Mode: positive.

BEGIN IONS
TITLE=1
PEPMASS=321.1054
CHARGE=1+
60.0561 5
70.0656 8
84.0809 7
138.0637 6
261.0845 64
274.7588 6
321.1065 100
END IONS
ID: Ion formula probably C13H18N2NaO6+. This scan alone may not settle the call. Retention 0.6 min.
Peak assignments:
- 321.1065: precursor
- 261.0845: C11H14N2NaO4+ (C2H4O2 lost)
- 84.0809: C5H10N+
- 70.0656: C4H8N+

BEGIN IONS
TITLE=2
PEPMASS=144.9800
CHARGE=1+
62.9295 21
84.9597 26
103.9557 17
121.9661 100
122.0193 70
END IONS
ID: Reads as inorganic or metal-containing ion. Retention 0.7 min.

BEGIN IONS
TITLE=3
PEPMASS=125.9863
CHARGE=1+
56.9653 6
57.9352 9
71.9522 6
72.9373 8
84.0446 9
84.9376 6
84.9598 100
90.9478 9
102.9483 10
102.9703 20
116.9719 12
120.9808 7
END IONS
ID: Reads as inorganic or metal-containing ion. Retention 0.6 min.

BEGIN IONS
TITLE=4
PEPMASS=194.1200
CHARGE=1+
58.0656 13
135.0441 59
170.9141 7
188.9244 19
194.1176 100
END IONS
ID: C11H16NO2+; most likely C11H15NO2 as [M+H]+. No structure assigned. Retention 0.6 min.
Peak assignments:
- 194.1176: precursor
- 135.0441: C8H7O2+ (C3H9N lost)
- 58.0656: C3H8N+ (C8H8O2 lost)
Candidates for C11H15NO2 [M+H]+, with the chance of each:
- Butyl 4-aminobenzoate, CCCCOC(=O)c1ccc(N)cc1 0.30
- pentyl pyridine-4-carboxylate, CCCCCOC(=O)c1ccncc1 0.07
- none of these 0.63

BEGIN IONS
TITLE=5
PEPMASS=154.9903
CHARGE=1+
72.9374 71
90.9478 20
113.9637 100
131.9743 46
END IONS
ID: Reads as inorganic or metal-containing ion. Retention 0.7 min.

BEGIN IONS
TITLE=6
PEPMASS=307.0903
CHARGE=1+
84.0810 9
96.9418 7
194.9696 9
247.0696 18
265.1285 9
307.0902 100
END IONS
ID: Ion formula probably C12H16N2NaO6+. Retention 0.5 min.
Peak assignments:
- 307.0902: precursor
- 247.0696: C10H12N2NaO4+ (C2H4O2 lost)
- 84.0810: C5H10N+

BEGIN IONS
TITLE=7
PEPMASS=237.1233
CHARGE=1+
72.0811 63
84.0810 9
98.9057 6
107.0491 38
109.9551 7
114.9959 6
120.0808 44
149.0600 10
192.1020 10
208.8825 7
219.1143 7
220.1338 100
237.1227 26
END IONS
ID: C12H17N2O3+; most likely C12H16N2O3 as [M+H]+. No structure assigned. This scan alone may not settle the call. Retention 0.6 min.
Peak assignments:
- 237.1227: precursor
- 192.1020: C11H14NO2+ (CH3NO lost)
- 149.0600: C9H9O2+ (C3H8N2O lost)
- 120.0808: C8H10N+ (C4H7NO3 lost)
- 107.0491: C7H7O+ (C5H10N2O2 lost)
- 84.0810: C5H10N+ (C7H7NO3 lost)
- 72.0811: C4H10N+ (C8H7NO3 lost)

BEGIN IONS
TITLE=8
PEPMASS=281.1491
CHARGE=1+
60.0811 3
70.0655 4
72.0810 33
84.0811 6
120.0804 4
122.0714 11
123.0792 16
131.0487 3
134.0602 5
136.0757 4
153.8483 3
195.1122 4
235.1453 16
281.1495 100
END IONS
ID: Ion formula C14H21N2O4+; adduct and structure open. Retention 0.6 min.
Peak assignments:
- 281.1495: precursor
- 195.1122: C10H15N2O2+ (C4H6O2 lost)
- 136.0757: C8H10NO+ (C6H11NO3 lost)
- 134.0602: C8H8NO+ (C6H13NO3 lost)
- 131.0487: C9H7O+ (C5H14N2O3 lost)
- 120.0804: C8H10N+ (C6H11NO4 lost)
- 84.0811: C5H10N+ (C9H11NO4 lost)
- 72.0810: C4H10N+
- 70.0655: C4H8N+
- 60.0811: C3H10N+
Candidates, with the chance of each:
- C[N+](C)(C)CC(=O)NC(Cc1ccc(O)cc1)C(=O)O as [M]+ 0.30
- Val-Tyr, CC(C)C(N)C(=O)NC(Cc1ccc(O)cc1)C(=O)O as [M+H]+ 0.09
- none of these 0.61

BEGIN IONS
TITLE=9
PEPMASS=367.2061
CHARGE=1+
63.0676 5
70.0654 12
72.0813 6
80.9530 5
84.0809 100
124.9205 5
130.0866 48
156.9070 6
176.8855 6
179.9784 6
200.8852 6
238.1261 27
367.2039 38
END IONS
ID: Ion formula probably C19H31N2O3S+. Retention 0.5 min.
Peak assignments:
- 367.2039: precursor
- 238.1261: C13H20NOS+ (C6H11NO2 lost)
- 130.0866: C6H12NO2+
- 84.0809: C5H10N+
- 72.0813: C4H10N+
- 70.0654: C4H8N+

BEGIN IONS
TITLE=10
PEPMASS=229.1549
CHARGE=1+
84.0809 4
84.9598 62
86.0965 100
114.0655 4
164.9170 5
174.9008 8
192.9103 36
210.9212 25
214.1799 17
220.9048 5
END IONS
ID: Ion formula probably C11H21N2O3+. Some main peaks are unassigned, so the spectrum may be mixed. Retention 0.6 min.

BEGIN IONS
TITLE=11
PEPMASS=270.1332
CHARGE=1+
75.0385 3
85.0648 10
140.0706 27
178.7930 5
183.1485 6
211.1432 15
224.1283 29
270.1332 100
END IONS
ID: C13H20NO5+; most likely C13H19NO5 as [M+H]+. No structure assigned. This scan alone may not settle the call. Retention 0.7 min.
Peak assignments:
- 270.1332: precursor
- 224.1283: C12H18NO3+ (CH2O2 lost)
- 140.0706: C7H10NO2+ (C6H10O3 lost)
- 85.0648: C5H9O+ (C8H11NO4 lost)

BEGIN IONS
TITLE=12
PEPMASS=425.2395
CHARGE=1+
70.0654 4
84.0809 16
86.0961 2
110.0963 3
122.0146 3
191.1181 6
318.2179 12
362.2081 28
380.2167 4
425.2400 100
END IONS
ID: C20H33N4O6+; most likely C20H32N4O6 as [M+H]+. No structure assigned. Retention 0.5 min.
Peak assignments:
- 425.2400: precursor
- 380.2167: C19H30N3O5+ (CH3NO lost)
- 362.2081: C19H28N3O4+ (CH5NO2 lost)
- 318.2179: C18H28N3O2+ (C2H5NO4 lost)
- 191.1181: C11H15N2O+
- 110.0963: C7H12N+
- 86.0961: C5H12N+
- 84.0809: C5H10N+
- 70.0654: C4H8N+

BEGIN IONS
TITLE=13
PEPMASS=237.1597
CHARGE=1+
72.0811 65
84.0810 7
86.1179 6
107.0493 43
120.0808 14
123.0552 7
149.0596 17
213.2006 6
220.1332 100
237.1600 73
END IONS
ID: Tentatively N-(4-aminobutyl)-3-(4-hydroxyphenyl)propanimidic acid, NCCCCNC(=O)CCc1ccc(O)cc1 (C13H20N2O2, [M+H]+). Retention 0.6 min.
Peak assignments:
- 237.1600: precursor
- 220.1332: C13H18NO2+ (NH3 lost)
- 149.0596: C9H9O2+ (C4H12N2 lost)
- 123.0552: C6H7N2O+ (C7H14O lost)
- 120.0808: C8H10N+ (C5H11NO2 lost)
- 107.0493: C7H7O+ (C6H14N2O lost)
- 84.0810: C5H10N+ (C8H11NO2 lost)
- 72.0811: C4H10N+ (C9H11NO2 lost)
Candidates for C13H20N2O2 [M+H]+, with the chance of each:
- N-(4-aminobutyl)-3-(4-hydroxyphenyl)propanimidic acid, NCCCCNC(=O)CCc1ccc(O)cc1 0.63
- N-(4-aminobutyl)-3-(2-hydroxyphenyl)propanamide, NCCCCNC(=O)CCc1ccccc1O 0.04
- none of these 0.33

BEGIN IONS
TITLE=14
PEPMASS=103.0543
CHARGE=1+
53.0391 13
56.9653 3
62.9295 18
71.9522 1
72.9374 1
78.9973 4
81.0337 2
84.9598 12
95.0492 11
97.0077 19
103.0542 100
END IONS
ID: Ion formula C8H7+; adduct and structure open. This scan alone may not settle the call. Retention 0.5 min.

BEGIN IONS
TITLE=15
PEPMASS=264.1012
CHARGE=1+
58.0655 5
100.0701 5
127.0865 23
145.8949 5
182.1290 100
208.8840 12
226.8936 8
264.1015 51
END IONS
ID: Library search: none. Ranked ion formulas (unconfirmed): C9H18N3O4S+ (61% of fragment height). Low-mass fragments fit 127.0865 C6H11N2O+. Retention 0.6 min.

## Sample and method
Species: Mus musculus
Acquired on: Q Exactive
Study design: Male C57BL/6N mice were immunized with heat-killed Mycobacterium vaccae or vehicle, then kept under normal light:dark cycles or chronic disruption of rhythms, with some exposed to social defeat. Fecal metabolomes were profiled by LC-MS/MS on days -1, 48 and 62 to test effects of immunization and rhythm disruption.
Run details: method: C18 reverse phase, positive mode, Q Exactive; material: feces; treatment: vehicle (borate-buffered saline); setting: normal light:dark cycle; social defeat: SD; strain: C57BL/6N; latitude and longitude as deposited: 40.10 N, 107.25 W; time: day -1
Project: ONR Primary - Stool
Tags: GNPS, stool, sleep, metabolomics
MassIVE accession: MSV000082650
